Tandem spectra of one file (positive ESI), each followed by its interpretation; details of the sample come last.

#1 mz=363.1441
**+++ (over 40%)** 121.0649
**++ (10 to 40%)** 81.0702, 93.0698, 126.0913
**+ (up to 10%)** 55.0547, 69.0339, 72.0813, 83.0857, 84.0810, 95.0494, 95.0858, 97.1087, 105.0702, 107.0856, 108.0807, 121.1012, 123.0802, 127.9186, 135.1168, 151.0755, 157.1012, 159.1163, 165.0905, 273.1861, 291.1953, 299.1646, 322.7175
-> Best ion formula, uncertain: C19H23O7+. Retention 3.7 min.
Assigned peaks: 55.0547 C4H7+; 69.0339 C4H5O+; 81.0702 C6H9+; 83.0857 C6H11+; 93.0698 C7H9+; 95.0494 C6H7O+; 95.0858 C7H11+; 105.0702 C8H9+; 107.0856 C8H11+; 121.0649 C8H9O+; 121.1012 C9H13+; 123.0802 C8H11O+; 135.1168 C10H15+; 151.0755 C9H11O2+; 157.1012 C12H13+; 159.1163 C12H15+; 165.0905 C10H13O2+
Ranked candidates for C19H22O7 [M+H]+: Ligstroside-aglycone, CC=C1C(O)OC=C(C(=O)OC)C1CC(=O)OCCc1ccc(O)cc1 (0.13); COC(=O)C1=COC(C)C(C=O)C1CC(=O)OCCc1ccc(O)cc1 (0.06); not listed (0.81)

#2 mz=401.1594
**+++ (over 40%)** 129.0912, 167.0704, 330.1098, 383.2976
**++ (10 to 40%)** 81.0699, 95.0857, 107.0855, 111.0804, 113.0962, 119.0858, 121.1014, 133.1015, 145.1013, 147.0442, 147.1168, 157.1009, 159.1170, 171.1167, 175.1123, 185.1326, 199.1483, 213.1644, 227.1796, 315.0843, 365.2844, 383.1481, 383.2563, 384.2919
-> Best ion formula, uncertain: C22H25O7+. Class: Prenol lipids. Retention 3.8 min.
Assigned peaks: 81.0699 C6H9+; 95.0857 C7H11+; 107.0855 C8H11+; 111.0804 C7H11O+; 113.0962 C7H13O+; 119.0858 C9H11+; 121.1014 C9H13+; 129.0912 C7H13O2+; 133.1015 C10H13+; 145.1013 C11H13+; 147.0442 C9H7O2+; 147.1168 C11H15+; 157.1009 C12H13+; 159.1170 C12H15+; 167.0704 C9H11O3+; 171.1167 C13H15+; 175.1123 C12H15O+; 185.1326 C14H17+; 199.1483 C15H19+; 213.1644 C16H21+; 330.1098 C18H18O6+•; 383.1481 C22H23O6+ loss of H2O

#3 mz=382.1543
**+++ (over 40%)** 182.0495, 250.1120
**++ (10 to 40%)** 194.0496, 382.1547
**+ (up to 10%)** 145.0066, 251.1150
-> [M+H]+ of C16H23N5O4S, probably CSc1nc(NCC=C(C)C)c2ncn(C3OC(CO)C(O)C3O)c2n1. Class: Purine nucleosides. Retention 4.3 min.
Assigned peaks: 145.0066 C4H5N2O2S+; 182.0495 C6H8N5S+; 194.0496 C7H8N5S+; 250.1120 C11H16N5S+; 382.1547 precursor
Ranked candidates for C16H23N5O4S [M+H]+: CSc1nc(NCC=C(C)C)c2ncn(C3OC(CO)C(O)C3O)c2n1 (0.73); not listed (0.27)

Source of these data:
Organism or sample type: Rattus norvegicus
Mass spectrometer: maXis
Study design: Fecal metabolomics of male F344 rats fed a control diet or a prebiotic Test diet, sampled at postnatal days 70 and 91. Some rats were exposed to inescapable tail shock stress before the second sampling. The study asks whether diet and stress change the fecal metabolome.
Material: feces
Method: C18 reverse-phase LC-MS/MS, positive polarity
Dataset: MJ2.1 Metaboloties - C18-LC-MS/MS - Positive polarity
